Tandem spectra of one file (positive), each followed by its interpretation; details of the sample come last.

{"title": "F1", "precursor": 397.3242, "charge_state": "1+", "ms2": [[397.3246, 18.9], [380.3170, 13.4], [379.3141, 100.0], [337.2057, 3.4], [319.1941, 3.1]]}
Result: Mass differences fit H2O to 379.3141. Tentative formulas, best first: C23H45N2OS+ (61% of fragment height). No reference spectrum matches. It comes off at 409 s.

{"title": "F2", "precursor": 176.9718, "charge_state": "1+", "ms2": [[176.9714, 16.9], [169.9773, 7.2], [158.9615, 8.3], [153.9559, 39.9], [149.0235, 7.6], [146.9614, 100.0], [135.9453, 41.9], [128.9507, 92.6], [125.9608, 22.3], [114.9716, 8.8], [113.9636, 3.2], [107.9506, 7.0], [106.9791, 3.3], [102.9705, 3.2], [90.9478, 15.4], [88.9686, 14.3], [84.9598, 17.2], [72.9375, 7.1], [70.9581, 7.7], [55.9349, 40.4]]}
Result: Reads as inorganic or metal-containing ion. It comes off at 407 s.

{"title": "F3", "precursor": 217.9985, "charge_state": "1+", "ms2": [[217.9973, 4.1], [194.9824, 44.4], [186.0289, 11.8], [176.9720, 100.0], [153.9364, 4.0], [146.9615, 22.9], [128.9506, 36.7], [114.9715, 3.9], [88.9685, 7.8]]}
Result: Reads as inorganic or metal-containing ion. It comes off at 406 s.

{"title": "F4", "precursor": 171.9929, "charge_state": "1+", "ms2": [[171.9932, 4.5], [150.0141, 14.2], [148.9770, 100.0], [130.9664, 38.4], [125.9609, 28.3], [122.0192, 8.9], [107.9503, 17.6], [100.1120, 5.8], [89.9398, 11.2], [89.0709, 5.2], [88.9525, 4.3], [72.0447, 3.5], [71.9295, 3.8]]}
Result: Reads as inorganic or metal-containing ion. It comes off at 407 s.

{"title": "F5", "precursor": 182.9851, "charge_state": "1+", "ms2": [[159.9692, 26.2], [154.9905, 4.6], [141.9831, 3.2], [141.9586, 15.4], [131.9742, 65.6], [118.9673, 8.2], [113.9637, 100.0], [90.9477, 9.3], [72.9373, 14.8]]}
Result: Reads as inorganic or metal-containing ion. It comes off at 407 s.

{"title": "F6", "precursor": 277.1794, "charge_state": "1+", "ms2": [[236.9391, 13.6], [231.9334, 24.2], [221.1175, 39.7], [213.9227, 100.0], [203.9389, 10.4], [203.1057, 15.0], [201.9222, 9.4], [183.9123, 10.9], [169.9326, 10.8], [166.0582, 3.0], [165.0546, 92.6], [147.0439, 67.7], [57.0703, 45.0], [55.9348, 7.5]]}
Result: Composition C17H25O3+; not identified further. It comes off at 410 s.
Peaks:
- m/z 221.1175 C13H17O3+
- m/z 165.0546 C9H9O3+
- m/z 147.0439 C9H7O2+
- m/z 57.0703 C4H9+

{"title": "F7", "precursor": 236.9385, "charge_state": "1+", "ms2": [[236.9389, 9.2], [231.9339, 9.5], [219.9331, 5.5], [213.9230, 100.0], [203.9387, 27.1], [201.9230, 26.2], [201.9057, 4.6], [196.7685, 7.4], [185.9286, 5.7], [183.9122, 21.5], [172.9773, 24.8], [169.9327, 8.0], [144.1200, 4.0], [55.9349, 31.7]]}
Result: Reads as inorganic or metal-containing ion. It comes off at 409 s.

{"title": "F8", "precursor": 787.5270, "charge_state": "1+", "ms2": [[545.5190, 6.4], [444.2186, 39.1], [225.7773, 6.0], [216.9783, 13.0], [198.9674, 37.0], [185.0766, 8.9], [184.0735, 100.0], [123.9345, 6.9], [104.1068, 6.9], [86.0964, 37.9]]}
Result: No confident formula. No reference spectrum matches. It comes off at 420 s.

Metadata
Organism or sample type: Homo sapiens
Acquired on: Q Exactive
Preparation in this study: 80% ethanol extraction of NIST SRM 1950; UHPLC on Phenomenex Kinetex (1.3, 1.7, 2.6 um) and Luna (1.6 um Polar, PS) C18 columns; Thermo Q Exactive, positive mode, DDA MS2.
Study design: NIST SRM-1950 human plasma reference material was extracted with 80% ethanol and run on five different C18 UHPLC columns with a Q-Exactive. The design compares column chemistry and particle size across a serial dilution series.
Sample: material: serum (NIST SRM 1950); dose: dilution factor 625; method: Kinetex 1.3 um C18; extract: 80% ethanol
Dataset: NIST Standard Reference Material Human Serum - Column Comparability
Tags: GNPS, NIST, Serum, Chromatography
Accession: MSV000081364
